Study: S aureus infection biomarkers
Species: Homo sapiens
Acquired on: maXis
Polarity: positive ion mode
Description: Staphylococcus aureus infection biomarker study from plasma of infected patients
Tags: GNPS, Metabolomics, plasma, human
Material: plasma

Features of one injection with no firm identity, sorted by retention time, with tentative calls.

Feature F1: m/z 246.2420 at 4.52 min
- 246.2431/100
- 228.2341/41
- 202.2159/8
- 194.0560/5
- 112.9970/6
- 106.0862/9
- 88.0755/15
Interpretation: The ion is C14H32NO2+. This scan alone may not settle the call.

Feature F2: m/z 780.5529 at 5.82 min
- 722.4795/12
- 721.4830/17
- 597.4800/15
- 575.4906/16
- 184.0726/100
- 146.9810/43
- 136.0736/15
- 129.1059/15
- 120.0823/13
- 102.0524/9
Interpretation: C44H79NO8P+; most likely C44H78NO8P as [M+H]+. No structure assigned. Class: Glycerophospholipids. Estimated probability 0.84.
Annotated peaks: 136.0736: C8H10NO+; 721.4830: C41H70O8P+; 722.4795: C40H69NO8P+

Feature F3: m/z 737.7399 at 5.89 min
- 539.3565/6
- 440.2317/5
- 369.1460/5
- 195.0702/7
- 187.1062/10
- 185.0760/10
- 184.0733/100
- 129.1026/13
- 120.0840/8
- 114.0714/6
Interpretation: Formula candidates: C48H97O4+ (score 0.22, explains 39%).

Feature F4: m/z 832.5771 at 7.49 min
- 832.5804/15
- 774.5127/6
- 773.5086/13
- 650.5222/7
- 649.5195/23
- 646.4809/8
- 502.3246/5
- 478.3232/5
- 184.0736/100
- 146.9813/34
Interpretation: Best ion formula, uncertain: C46H84NNaO8P+. Class: Glycerophospholipids. Estimated probability 0.61.
Annotated peaks: 146.9813: C2H5NaO4P+; 773.5086: C43H75NaO8P+; 832.5804: precursor

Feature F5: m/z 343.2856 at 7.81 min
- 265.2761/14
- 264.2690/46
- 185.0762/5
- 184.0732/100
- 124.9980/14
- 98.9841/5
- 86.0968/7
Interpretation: Formula candidates: C21H35N4+ (score 0.20, explains 71%). By mass alone: 86.0968 C5H12N+.

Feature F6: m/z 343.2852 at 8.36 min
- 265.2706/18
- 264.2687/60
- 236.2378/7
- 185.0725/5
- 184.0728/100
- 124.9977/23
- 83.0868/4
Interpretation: Formula candidates: C21H35N4+ (score 0.11, explains 61%).

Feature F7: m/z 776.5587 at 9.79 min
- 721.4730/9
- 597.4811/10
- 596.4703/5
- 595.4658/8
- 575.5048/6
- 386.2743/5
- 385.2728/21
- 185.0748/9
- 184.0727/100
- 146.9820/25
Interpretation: Best ion formula, uncertain: C45H79NO7P+. Estimated probability 0.63.
Annotated peaks: 146.9820: C4H4O4P+; 575.5048: C37H67O4+

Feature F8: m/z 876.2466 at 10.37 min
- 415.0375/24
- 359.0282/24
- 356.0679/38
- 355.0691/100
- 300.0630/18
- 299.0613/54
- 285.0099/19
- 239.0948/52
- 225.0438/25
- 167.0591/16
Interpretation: Reads as siloxane background ion. Estimated probability 0.95.

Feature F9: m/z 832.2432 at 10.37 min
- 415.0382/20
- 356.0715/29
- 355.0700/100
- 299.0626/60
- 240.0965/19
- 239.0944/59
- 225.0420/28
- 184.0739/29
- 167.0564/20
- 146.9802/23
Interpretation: Reads as siloxane background ion. Estimated probability 0.95.

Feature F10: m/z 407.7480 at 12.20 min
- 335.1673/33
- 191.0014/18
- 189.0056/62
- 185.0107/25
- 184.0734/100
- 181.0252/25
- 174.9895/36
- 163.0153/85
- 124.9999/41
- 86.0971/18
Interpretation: By mass alone: 86.0971 C5H12N+.
